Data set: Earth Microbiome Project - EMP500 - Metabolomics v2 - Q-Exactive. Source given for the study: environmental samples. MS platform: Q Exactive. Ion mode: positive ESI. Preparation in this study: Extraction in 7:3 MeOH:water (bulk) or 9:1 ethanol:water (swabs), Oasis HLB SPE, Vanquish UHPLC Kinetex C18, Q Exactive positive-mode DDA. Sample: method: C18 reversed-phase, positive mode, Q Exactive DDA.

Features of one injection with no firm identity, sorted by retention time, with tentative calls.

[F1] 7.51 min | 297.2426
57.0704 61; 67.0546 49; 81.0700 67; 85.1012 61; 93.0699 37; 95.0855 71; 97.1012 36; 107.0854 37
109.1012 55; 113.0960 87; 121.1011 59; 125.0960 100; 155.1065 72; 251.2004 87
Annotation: Tentatively the lipid FA 16:2;O ethyl ester (C18H32O3, [M+H]+). (p = 0.51).
Peak assignments: 251.2004 C16H27O2+ (C2H6O lost); 155.1065 C9H15O2+; 125.0960 C8H13O+; 113.0960 C7H13O+; 109.1012 C8H13+; 107.0854 C8H11+; 97.1012 C7H13+; 95.0855 C7H11+; 93.0699 C7H9+; 85.1012 C6H13+; 81.0700 C6H9+; 67.0546 C5H7+; 57.0704 C4H9+

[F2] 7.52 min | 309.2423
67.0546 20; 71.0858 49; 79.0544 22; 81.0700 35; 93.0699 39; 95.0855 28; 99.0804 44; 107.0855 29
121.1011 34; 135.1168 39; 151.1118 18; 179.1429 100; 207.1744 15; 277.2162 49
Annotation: Tentatively the lipid FA 18:3;O methyl ester (C19H32O3, [M+H]+). (p = 0.65).
Peak assignments: 277.2162 C18H29O2+ (CH4O lost); 207.1744 C14H23O+; 179.1429 C12H19O+; 151.1118 C10H15O+; 135.1168 C10H15+; 107.0855 C8H11+; 99.0804 C6H11O+; 95.0855 C7H11+; 93.0699 C7H9+; 81.0700 C6H9+; 79.0544 C6H7+; 71.0858 C5H11+; 67.0546 C5H7+

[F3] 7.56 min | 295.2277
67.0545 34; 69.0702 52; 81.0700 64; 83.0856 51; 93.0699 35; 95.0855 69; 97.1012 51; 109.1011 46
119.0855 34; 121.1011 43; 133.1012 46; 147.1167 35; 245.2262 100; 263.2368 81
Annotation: The ion is C18H31O3+. (p = 1.00).
Peak assignments: 147.1167 C11H15+; 119.0855 C9H11+; 109.1011 C8H13+; 97.1012 C7H13+; 95.0855 C7H11+; 93.0699 C7H9+; 83.0856 C6H11+; 81.0700 C6H9+; 69.0702 C5H9+; 67.0545 C5H7+

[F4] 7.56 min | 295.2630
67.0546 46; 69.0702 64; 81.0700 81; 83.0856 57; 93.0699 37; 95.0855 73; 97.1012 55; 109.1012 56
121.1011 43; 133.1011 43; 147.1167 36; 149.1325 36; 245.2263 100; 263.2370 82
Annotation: Tentatively the lipid FA 18:1;O methyl ester (C19H36O3, [M+H-H2O]+). (p = 0.66).
Peak assignments: 263.2370 C18H31O+ (CH4O lost); 245.2263 C18H29+ (CH6O2 lost); 149.1325 C11H17+; 147.1167 C11H15+; 109.1012 C8H13+; 97.1012 C7H13+; 95.0855 C7H11+; 93.0699 C7H9+; 83.0856 C6H11+; 81.0700 C6H9+; 69.0702 C5H9+; 67.0546 C5H7+

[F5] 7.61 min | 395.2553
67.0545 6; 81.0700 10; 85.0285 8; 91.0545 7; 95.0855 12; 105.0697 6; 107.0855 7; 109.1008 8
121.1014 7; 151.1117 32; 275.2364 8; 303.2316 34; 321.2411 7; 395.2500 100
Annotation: Fragments with one fitting formula: 151.1117 C10H15O+, 109.1008 C8H13+, 107.0855 C8H11+, 105.0697 C8H9+, 95.0855 C7H11+, 91.0545 C7H7+, 85.0285 C4H5O2+, 81.0700 C6H9+, 67.0545 C5H7+. Possible markers: 91.0545 (benzyl or tropylium). Ranked ion formulas (unconfirmed): C24H36NaO3+ (92% of fragment height).

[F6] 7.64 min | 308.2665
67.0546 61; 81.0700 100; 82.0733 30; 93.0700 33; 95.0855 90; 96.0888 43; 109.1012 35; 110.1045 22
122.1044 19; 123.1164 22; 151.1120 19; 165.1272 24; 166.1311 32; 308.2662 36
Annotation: The ion is C20H35O2+. What was isolated is the M+1 isotope of that ion. (p = 0.98)

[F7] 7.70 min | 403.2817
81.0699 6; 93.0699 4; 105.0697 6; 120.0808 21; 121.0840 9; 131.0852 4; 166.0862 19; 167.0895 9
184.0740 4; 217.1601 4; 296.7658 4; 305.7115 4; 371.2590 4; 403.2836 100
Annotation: Fragments with one fitting formula: 120.0808 C8H10N+, 105.0697 C8H9+, 93.0699 C7H9+, 81.0699 C6H9+. Possible markers: 120.0808 (phenylalanine immonium).

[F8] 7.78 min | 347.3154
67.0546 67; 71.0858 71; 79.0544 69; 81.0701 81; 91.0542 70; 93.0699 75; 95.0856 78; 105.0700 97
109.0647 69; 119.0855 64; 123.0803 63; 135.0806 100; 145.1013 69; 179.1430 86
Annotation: Ion C20H43O4+, likely [M+H]+ of C20H42O4; structure open. A better scan would help confirm this. (p = 0.90).
Peak assignments: 179.1430 C12H19O+; 123.0803 C8H11O+; 119.0855 C9H11+; 109.0647 C7H9O+; 105.0700 C8H9+; 95.0856 C7H11+; 93.0699 C7H9+; 91.0542 C7H7+; 81.0701 C6H9+; 79.0544 C6H7+; 71.0858 C5H11+; 67.0546 C5H7+
